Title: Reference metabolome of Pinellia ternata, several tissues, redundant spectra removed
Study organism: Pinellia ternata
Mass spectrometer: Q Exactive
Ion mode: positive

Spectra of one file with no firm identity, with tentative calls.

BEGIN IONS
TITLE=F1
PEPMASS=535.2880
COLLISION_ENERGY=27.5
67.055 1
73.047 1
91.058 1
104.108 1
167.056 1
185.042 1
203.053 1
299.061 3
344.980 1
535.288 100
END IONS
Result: Tentative composition C27H44NaO9+.

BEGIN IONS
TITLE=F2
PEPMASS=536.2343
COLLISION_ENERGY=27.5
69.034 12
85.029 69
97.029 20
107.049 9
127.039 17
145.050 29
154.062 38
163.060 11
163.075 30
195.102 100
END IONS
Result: [M+NH4]+ of C23H34O13; a weak lead is C=CCc1cc(OC)c(OC2OC(COC3OC(CO)C(O)C(O)C3O)C(O)C(O)C2O)c(OC)c1 or something close to it. (p = 0.52).
Chance of each structure for C23H34O13 [M+NH4]+: C=CCc1cc(OC)c(OC2OC(COC3OC(CO)C(O)C(O)C3O)C(O)C(O)C2O)c(OC)c1 (0.23) | something else (0.77)
Peak assignments: 69.034 C4H5O+ | 85.029 C4H5O2+ | 97.029 C5H5O2+ | 107.049 C7H7O+ | 127.039 C6H7O3+ | 145.050 C6H9O4+ | 154.062 C8H10O3+• | 163.060 C6H11O5+ | 163.075 C10H11O2+ | 195.102 C11H15O3+

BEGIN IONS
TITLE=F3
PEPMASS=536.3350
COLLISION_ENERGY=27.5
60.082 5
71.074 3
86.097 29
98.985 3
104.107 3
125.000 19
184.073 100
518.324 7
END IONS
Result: C26H51NO8P+; most likely C26H50NO8P as [M+H]+. No structure assigned. Likely class: Glycerophospholipids. (p = 0.97).
Peak assignments: 60.082 C3H10N+ | 86.097 C5H12N+ | 125.000 C2H6O4P+ | 184.073 C5H15NO4P+ | 518.324 C26H49NO7P+ (H2O lost)

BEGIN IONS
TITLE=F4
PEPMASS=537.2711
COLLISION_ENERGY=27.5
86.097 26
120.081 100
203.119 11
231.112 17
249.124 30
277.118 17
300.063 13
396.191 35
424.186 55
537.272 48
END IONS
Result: C29H37N4O6+; most likely C29H36N4O6 as [M+H]+. No structure assigned. (p = 0.88).
Peak assignments: 86.097 C5H12N+ | 120.081 C8H10N+ | 203.119 C12H15N2O+ | 231.112 C13H15N2O2+ | 249.124 C13H17N2O3+ | 277.118 C14H17N2O4+ | 300.063 C16H12O6+• | 396.191 C22H26N3O4+ | 424.186 C23H26N3O5+ | 537.272 precursor

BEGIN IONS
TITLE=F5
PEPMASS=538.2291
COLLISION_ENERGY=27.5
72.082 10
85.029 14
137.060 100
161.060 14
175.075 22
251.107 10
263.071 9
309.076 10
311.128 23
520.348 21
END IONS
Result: [M+NH4]+ of C26H32O11; a weak lead is Dehydrodiconiferyl alcohol 4-O-beta-D-glucopyranoside, COc1cc(C2Oc3c(OC)cc(C=CCO)cc3C2CO)ccc1OC1OC(CO)C(O)C(O)C1O or something close to it. Likely class: 2-arylbenzofuran flavonoids. (p = 0.57).
Chance of each structure for C26H32O11 [M+NH4]+: Dehydrodiconiferyl alcohol 4-O-beta-D-glucopyranoside, COc1cc(C2Oc3c(OC)cc(C=CCO)cc3C2CO)ccc1OC1OC(CO)C(O)C(O)C1O (0.36) | something else (0.64)
Peak assignments: 85.029 C4H5O2+ | 137.060 C8H9O2+ | 161.060 C10H9O2+ | 175.075 C11H11O2+ | 251.107 C17H15O2+ | 263.071 C17H11O3+ | 311.128 C19H19O4+

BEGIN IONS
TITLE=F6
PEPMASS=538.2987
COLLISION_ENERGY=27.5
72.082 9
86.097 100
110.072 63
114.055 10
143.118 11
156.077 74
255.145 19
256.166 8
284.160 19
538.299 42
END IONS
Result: Small ions: 156.077 C6H10N3O2+, 143.118 C7H15N2O+, 114.055 C5H8NO2+, 110.072 C5H8N3+, 86.097 C5H12N+. Often a marker: 110.072 (histidine immonium), 86.097 (leucine or isoleucine immonium); isomers are possible. No confident formula. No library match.

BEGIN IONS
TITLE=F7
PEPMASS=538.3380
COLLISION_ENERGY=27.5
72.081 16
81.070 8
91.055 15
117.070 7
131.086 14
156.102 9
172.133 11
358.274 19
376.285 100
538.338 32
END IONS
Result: C29H48NO8+; most likely C29H47NO8 as [M+H]+. No structure assigned. (p = 0.81).
Peak assignments: 72.081 C4H10N+ | 81.070 C6H9+ | 91.055 C7H7+ | 117.070 C9H9+ | 131.086 C10H11+ | 156.102 C8H14NO2+ | 172.133 C9H18NO2+ | 358.274 C23H36NO2+ | 376.285 C23H38NO3+ | 538.338 precursor

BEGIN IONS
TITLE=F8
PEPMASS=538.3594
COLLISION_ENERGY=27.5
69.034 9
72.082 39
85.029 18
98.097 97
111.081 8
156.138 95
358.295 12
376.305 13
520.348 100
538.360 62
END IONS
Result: Losses from the precursor: H2O to 520.348. Tentative formulas, best first: C26H52NO10+ (60% of fragment height); C27H56NO5S2+ (64% of fragment height). The first would be C26H51NO10 as [M+H]+. Assuming C26H52NO10+: fragment formulas: 520.348 C26H50NO9+, 358.295 C20H40NO4+, 156.138 C9H18NO+, 111.081 C7H11O+, 98.097 C6H12N+, 85.029 C4H5O2+, 72.082 C4H10N+, 69.034 C4H5O+. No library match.

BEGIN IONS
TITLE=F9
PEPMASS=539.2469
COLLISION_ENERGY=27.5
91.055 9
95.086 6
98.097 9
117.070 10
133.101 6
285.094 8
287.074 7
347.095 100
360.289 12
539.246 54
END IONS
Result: Tentative composition C25H40NaO11+. (p = 0.57).
Peak assignments: 91.055 C7H7+ | 95.086 C7H11+ | 117.070 C9H9+ | 133.101 C10H13+ | 285.094 C11H18NaO7+ | 287.074 C10H16NaO8+ | 347.095 C12H20NaO10+ | 539.246 precursor

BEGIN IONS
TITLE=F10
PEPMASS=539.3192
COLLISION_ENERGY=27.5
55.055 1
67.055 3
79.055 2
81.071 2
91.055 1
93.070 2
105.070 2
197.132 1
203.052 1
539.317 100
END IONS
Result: Small ions: 105.070 C8H9+, 93.070 C7H9+, 91.055 C7H7+, 79.055 C6H7+. Often a marker: 91.055 (benzyl or tropylium); isomers are possible. No confident formula. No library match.

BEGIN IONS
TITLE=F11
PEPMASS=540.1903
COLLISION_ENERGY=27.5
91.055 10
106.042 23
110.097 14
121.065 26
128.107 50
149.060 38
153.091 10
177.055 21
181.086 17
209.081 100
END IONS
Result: Small ions: 128.107 C7H14NO+, 121.065 C8H9O+, 110.097 C7H12N+, 91.055 C7H7+. Tentative formulas, best first: C25H34NO10S+ (100% of fragment height); C19H35NNaO15+ (100% of fragment height). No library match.

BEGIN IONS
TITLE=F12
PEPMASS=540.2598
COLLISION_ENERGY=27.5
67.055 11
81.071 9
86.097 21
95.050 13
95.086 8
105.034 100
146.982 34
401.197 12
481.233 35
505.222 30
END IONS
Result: Small ions: 95.086 C7H11+, 95.050 C6H7O+, 86.097 C5H12N+, 81.071 C6H9+. Often a marker: 86.097 (leucine or isoleucine immonium); isomers are possible. No confident formula. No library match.

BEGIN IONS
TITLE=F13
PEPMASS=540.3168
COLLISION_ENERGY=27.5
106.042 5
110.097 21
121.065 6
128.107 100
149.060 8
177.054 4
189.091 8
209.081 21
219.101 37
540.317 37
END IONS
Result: Tentative formulas, best first: C28H46NO9+ (100% of fragment height). Assuming C28H46NO9+: assigned ions: 219.101 C13H15O3+, 209.081 C11H13O4+, 189.091 C12H13O2+, 177.054 C10H9O3+, 149.060 C9H9O2+, 121.065 C8H9O+. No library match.

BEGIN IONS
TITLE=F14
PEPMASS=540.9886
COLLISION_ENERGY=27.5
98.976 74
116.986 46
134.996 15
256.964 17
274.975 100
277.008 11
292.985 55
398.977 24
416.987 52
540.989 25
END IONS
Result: Likely inorganic or metal-containing ion. (p = 0.80)

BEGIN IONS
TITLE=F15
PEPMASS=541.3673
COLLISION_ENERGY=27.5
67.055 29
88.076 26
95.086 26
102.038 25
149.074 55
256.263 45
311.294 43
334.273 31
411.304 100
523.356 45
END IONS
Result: Tentative composition C29H53N2O5S+. (p = 0.85).
Peak assignments: 67.055 C5H7+ | 88.076 C4H10NO+ | 95.086 C7H11+ | 102.038 C4H8NS+ | 149.074 C5H13N2OS+ | 256.263 C16H34NO+ | 311.294 C20H39O2+ | 334.273 C21H36NO2+ | 411.304 C23H43N2O2S+ | 523.356 C29H51N2O4S+ (H2O lost)

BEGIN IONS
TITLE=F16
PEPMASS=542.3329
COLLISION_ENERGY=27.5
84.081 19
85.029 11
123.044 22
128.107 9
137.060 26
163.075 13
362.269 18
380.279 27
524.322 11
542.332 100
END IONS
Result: C28H48NO9+; most likely C28H47NO9 as [M+H]+. No structure assigned. (p = 0.76).
Peak assignments: 84.081 C5H10N+ | 85.029 C4H5O2+ | 123.044 C7H7O2+ | 128.107 C7H14NO+ | 137.060 C8H9O2+ | 163.075 C10H11O2+ | 362.269 C22H36NO3+ | 380.279 C22H38NO4+ | 524.322 C28H46NO8+ (H2O lost) | 542.332 precursor

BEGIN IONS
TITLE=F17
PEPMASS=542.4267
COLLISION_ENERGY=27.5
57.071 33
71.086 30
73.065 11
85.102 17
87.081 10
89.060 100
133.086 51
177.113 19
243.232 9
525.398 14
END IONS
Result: [M+NH4]+ of C27H56O9; a weak lead is CCCCCCCCCCCOCCOCCOCCOCCOCCOCCOCCOCCO or something close to it. (p = 0.59).
Chance of each structure for C27H56O9 [M+NH4]+: CCCCCCCCCCCOCCOCCOCCOCCOCCOCCOCCOCCO (0.59) | something else (0.41)
Peak assignments: 57.071 C4H9+ | 71.086 C5H11+ | 73.065 C4H9O+ | 85.102 C6H13+ | 87.081 C5H11O+ | 89.060 C4H9O2+ | 133.086 C6H13O3+ | 177.113 C8H17O4+ | 243.232 C15H31O2+

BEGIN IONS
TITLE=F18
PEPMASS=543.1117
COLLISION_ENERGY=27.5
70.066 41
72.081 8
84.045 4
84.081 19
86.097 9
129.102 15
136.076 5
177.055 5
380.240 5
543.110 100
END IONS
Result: Small ions: 136.076 C8H10NO+, 129.102 C6H13N2O+, 84.081 C5H10N+. Often a marker: 84.081 (lysine or pipecolate immonium); isomers are possible. No confident formula. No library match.

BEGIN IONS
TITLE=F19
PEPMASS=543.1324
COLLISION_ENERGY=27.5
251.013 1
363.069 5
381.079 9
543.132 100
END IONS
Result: C21H28NaO15+; most likely C21H28O15 as [M+Na]+. No structure assigned. (p = 0.73).
Peak assignments: 363.069 C15H16NaO9+ | 381.079 C15H18NaO10+ | 543.132 precursor

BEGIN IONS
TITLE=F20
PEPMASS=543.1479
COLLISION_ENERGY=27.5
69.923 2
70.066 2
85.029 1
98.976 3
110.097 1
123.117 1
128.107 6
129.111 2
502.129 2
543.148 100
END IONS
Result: Small ions: 128.107 C7H14NO+, 123.117 C9H15+, 110.097 C7H12N+, 85.029 C4H5O2+. No confident formula. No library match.

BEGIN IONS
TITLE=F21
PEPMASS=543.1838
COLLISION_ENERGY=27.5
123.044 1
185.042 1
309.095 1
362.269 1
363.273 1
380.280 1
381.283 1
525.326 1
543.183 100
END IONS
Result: Tentative composition C26H32NaO11+.

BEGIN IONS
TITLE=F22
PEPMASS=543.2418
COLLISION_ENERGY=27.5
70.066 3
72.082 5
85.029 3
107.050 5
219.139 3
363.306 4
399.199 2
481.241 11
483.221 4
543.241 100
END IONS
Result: Losses from the precursor: C2H4O2 to 483.221. Small ions: 107.050 C7H7O+. No confident formula. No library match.

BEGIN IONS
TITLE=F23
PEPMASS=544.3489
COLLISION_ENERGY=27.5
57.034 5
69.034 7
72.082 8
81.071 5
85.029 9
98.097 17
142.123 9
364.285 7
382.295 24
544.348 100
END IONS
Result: Tentative composition C28H50NO9+. (p = 0.57).
Peak assignments: 57.034 C3H5O+ | 69.034 C4H5O+ | 72.082 C4H10N+ | 81.071 C6H9+ | 85.029 C4H5O2+ | 98.097 C6H12N+ | 142.123 C8H16NO+ | 364.285 C22H38NO3+ | 382.295 C22H40NO4+ | 544.348 precursor

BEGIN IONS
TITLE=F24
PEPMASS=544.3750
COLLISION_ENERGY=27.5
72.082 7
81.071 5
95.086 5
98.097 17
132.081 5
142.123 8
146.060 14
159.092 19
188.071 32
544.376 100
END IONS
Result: Tentative composition C31H50N3O5+. Likely class: Carboxylic acids and derivatives. (p = 0.60).
Peak assignments: 72.082 C4H10N+ | 81.071 C6H9+ | 95.086 C7H11+ | 98.097 C6H12N+ | 132.081 C9H10N+ | 142.123 C8H16NO+ | 146.060 C9H8NO+ | 159.092 C10H11N2+ | 188.071 C11H10NO2+ | 544.376 precursor

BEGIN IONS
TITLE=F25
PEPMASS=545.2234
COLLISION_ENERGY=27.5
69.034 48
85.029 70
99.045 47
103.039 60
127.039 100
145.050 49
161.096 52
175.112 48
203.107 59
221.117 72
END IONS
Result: Losses from the precursor: C12H20O10 to 221.117. Small ions: 145.050 C6H9O4+, 127.039 C6H7O3+, 103.039 C4H7O3+, 99.045 C5H7O2+, 85.029 C4H5O2+. No confident formula. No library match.

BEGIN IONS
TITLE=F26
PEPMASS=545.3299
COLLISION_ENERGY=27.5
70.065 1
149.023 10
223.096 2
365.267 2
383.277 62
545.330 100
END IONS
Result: Losses from the precursor: C6H10O5 to 383.277. No confident formula. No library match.

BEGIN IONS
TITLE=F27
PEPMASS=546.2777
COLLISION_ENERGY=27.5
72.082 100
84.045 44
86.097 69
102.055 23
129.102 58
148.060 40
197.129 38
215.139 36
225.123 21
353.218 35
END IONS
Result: Tentative composition C23H40N5O10+. (p = 0.61).
Chance of each structure for C23H39N5O10 [M+H]+: CCC(C)C(NC(=O)C(N)CCC(=O)O)C(=O)NCC(=O)NC(C(=O)NC(CCC(=O)O)C(=O)O)C(C)C (in silico) (0.08) | CC(C)CC(NC(=O)C(N)CCC(=O)O)C(=O)NCC(=O)NC(C(=O)NC(CCC(=O)O)C(=O)O)C(C)C (in silico) (0.03) | something else (0.89)
Peak assignments: 72.082 C4H10N+ | 84.045 C4H6NO+ | 86.097 C5H12N+ | 102.055 C4H8NO2+ | 129.102 C6H13N2O+ | 148.060 C5H10NO4+ | 197.129 C10H17N2O2+ | 215.139 C10H19N2O3+ | 225.123 C11H17N2O3+

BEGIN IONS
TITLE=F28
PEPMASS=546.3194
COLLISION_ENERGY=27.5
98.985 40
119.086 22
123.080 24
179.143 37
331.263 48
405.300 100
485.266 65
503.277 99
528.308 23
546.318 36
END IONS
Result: C27H49NO8P+; most likely C27H48NO8P as [M+H]+. No structure assigned. (p = 0.89).
Chance of each structure for C27H48NO8P [M+H]+: CCCCCc1oc(C=CCCCCCCCCC(=O)OCC(O)COP(=O)(O)OCCN)c(C)c1C (in silico) (0.14) | CCCCCc1oc(C=CCCCCCCCCC(=O)OC(CO)COP(=O)(O)OCCN)c(C)c1C (in silico) (0.03) | something else (0.83)
Peak assignments: 98.985 H4O4P+ | 119.086 C9H11+ | 123.080 C8H11O+ | 179.143 C12H19O+ | 331.263 C22H35O2+ | 405.300 C25H41O4+ | 485.266 C25H42O7P+ (C2H7NO lost) | 503.277 C25H44O8P+ (C2H5N lost) | 528.308 C27H47NO7P+ (H2O lost) | 546.318 precursor

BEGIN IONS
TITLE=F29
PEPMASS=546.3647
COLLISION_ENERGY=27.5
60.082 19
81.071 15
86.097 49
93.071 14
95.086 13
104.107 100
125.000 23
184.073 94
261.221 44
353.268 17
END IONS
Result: Small ions: 104.107 C5H14NO+, 95.086 C7H11+, 86.097 C5H12N+. Often a marker: 104.107 (choline); isomers are possible. No confident formula. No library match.

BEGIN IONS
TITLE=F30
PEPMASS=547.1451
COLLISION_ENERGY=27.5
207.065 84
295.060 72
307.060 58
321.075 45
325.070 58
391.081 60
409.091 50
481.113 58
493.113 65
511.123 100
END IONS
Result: C26H27O13+; most likely C26H28O14 as [M+H-H2O]+. No structure assigned. Likely class: Flavonoids. (p = 0.77).
Chance of each structure for C26H28O14 [M+H-H2O]+: Schaftoside, O=c1cc(-c2ccc(O)cc2)oc2c(C3OCC(O)C(O)C3O)c(O)c(C3OC(CO)C(O)C(O)C3O)c(O)c12 (0.09) | Isoschaftoside, O=c1cc(-c2ccc(O)cc2)oc2c(C3OC(CO)C(O)C(O)C3O)c(O)c(C3OCC(O)C(O)C3O)c(O)c12 (0.05) | something else (0.86)
Peak assignments: 207.065 C11H11O4+ | 295.060 C17H11O5+ | 307.060 C18H11O5+ | 321.075 C19H13O5+ | 325.070 C18H13O6+ | 409.091 C22H17O8+ | 481.113 C25H21O10+ (CH6O3 lost) | 493.113 C26H21O10+ (3 H2O lost) | 511.123 C26H23O11+ (2 H2O lost)
